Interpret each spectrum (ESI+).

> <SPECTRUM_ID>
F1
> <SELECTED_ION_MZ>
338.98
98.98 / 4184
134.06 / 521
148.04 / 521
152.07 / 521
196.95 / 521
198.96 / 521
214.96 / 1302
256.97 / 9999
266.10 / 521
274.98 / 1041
Reads as inorganic or metal-containing ion. Observed at 3.1 min.

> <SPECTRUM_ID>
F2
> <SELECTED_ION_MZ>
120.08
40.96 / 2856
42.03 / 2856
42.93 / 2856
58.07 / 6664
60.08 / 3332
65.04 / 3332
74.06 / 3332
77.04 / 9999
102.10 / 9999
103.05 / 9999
Tentative composition C5H14NS+. This spectrum alone may not be enough to confirm it. Observed at 3.6 min.

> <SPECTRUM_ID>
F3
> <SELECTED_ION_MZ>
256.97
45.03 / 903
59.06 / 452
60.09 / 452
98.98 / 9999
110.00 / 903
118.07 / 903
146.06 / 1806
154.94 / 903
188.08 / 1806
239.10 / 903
Reads as inorganic or metal-containing ion. This scan alone may not settle the call. Observed at 3.0 min.

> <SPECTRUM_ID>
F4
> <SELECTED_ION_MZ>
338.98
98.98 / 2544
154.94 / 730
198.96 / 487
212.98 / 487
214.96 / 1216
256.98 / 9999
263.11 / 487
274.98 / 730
Reads as inorganic or metal-containing ion. Observed at 3.1 min.

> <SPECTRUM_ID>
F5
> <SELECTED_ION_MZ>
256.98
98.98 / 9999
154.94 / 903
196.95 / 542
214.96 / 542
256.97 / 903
Reads as inorganic or metal-containing ion. Observed at 3.2 min.

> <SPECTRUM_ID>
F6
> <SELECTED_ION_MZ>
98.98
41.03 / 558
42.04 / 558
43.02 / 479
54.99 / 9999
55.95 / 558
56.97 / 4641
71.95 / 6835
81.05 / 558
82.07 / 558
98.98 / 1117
Reads as inorganic or metal-containing ion. Observed at 3.2 min.

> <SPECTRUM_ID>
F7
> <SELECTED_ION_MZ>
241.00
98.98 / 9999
Reads as inorganic or metal-containing ion. Observed at 3.2 min.

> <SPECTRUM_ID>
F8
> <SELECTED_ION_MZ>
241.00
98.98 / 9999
Reads as inorganic or metal-containing ion. Observed at 3.1 min.

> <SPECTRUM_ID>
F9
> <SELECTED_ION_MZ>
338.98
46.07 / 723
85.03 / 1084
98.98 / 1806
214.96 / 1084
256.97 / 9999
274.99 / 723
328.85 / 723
Reads as inorganic or metal-containing ion. This scan alone may not settle the call. Observed at 3.0 min.

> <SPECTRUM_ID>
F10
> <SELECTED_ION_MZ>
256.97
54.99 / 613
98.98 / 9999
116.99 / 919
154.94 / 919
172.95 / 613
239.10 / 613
Reads as inorganic or metal-containing ion. This scan alone may not settle the call. Observed at 3.1 min.

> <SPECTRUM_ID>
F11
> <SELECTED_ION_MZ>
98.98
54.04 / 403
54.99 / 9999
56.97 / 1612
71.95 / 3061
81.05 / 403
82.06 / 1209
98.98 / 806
Reads as inorganic or metal-containing ion. Observed at 3.0 min.

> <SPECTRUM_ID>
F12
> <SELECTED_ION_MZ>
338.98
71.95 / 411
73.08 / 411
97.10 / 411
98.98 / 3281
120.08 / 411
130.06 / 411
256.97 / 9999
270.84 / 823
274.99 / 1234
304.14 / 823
Reads as inorganic or metal-containing ion. This scan alone may not settle the call. Observed at 3.0 min.

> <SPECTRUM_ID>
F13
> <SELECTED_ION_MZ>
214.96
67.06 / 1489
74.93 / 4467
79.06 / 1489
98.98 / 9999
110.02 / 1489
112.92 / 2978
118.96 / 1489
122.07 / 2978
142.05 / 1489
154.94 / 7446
Reads as inorganic or metal-containing ion. This scan alone may not settle the call. Observed at 3.1 min.

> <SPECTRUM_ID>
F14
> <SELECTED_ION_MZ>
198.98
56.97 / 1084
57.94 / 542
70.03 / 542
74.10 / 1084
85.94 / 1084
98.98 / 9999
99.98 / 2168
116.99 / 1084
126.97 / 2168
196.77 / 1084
Reads as inorganic or metal-containing ion. This scan alone may not settle the call. Observed at 3.2 min.

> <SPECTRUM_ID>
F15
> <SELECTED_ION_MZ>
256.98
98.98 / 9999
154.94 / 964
Reads as inorganic or metal-containing ion. Observed at 3.2 min.

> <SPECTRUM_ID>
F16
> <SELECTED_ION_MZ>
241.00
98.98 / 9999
Reads as inorganic or metal-containing ion. Observed at 3.2 min.

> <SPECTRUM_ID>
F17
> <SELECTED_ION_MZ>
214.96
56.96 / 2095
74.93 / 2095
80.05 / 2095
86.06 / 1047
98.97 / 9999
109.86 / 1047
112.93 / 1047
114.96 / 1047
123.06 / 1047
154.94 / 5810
Reads as inorganic or metal-containing ion. This scan alone may not settle the call. Observed at 3.1 min.

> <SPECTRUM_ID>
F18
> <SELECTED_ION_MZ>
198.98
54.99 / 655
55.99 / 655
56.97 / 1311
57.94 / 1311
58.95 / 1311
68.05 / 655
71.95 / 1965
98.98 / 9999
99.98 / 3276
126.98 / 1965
Reads as inorganic or metal-containing ion. This scan alone may not settle the call. Observed at 3.2 min.

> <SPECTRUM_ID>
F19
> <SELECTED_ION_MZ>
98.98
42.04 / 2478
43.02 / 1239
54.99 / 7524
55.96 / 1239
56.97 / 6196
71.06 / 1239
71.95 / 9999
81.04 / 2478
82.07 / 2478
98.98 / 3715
Reads as inorganic or metal-containing ion. This scan alone may not settle the call. Observed at 3.1 min.

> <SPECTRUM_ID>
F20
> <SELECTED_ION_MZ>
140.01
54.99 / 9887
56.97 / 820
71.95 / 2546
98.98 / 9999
Reads as inorganic or metal-containing ion. Observed at 3.1 min.

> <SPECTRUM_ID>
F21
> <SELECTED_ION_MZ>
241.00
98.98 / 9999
Reads as inorganic or metal-containing ion. Observed at 3.0 min.

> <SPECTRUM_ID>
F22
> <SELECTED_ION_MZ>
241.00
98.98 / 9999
Reads as inorganic or metal-containing ion. Observed at 3.1 min.

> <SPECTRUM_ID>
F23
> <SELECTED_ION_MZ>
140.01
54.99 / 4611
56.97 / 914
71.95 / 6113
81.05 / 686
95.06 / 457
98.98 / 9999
Reads as inorganic or metal-containing ion. Observed at 3.1 min.

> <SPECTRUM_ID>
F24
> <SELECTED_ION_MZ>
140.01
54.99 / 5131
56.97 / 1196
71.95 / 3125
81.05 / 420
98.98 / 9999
Reads as inorganic or metal-containing ion. Observed at 3.2 min.

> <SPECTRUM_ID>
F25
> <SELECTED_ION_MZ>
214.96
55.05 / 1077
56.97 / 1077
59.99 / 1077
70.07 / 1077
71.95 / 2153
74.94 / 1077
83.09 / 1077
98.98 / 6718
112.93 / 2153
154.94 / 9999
Reads as inorganic or metal-containing ion. This scan alone may not settle the call. Observed at 3.2 min.

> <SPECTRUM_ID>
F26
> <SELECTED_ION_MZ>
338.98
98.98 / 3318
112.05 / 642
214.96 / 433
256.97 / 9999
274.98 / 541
Reads as inorganic or metal-containing ion. Observed at 3.2 min.

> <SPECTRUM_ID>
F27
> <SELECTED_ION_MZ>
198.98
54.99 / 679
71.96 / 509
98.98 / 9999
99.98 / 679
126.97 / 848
Reads as inorganic or metal-containing ion. Observed at 3.1 min.

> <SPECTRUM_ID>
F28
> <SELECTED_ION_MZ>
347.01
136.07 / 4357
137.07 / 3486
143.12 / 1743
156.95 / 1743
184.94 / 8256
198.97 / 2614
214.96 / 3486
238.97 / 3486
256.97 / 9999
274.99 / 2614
Reads as inorganic or metal-containing ion. This scan alone may not settle the call. Observed at 3.6 min.

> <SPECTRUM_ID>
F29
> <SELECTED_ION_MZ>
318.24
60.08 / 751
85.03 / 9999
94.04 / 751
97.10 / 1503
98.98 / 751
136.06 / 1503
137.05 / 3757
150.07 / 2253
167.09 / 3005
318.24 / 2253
Tentative composition C20H32NO2+. This spectrum alone may not be enough to confirm it. Observed at 3.5 min.

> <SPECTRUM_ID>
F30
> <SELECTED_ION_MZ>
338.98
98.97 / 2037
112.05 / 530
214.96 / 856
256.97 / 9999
Reads as inorganic or metal-containing ion. Observed at 3.2 min.

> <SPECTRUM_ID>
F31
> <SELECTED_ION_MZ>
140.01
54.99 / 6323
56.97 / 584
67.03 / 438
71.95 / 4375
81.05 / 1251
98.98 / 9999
Reads as inorganic or metal-containing ion. Observed at 3.0 min.

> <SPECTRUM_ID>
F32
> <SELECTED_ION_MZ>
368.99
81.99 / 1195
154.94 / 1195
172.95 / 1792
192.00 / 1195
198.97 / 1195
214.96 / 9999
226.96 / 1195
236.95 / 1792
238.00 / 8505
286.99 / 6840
Reads as inorganic or metal-containing ion. This scan alone may not settle the call. Observed at 3.7 min.

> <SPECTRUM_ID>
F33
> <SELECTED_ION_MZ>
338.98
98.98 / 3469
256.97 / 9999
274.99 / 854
Reads as inorganic or metal-containing ion. Observed at 3.2 min.

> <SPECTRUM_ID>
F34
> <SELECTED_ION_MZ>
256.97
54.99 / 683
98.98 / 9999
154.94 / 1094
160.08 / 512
Reads as inorganic or metal-containing ion. Observed at 3.1 min.

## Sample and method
Source: Homo sapiens
Mass spectrometer: ABI Sciex 6600 TripleTOF
Material: breast cancer cells
Genotype: YEATS9 knockdown
Strain: MCF-7
Sample metadata: chromatography: Reversed phase; ACQUITY UPLC BEH Amide (100 x 2.1mm,1.7um)
Data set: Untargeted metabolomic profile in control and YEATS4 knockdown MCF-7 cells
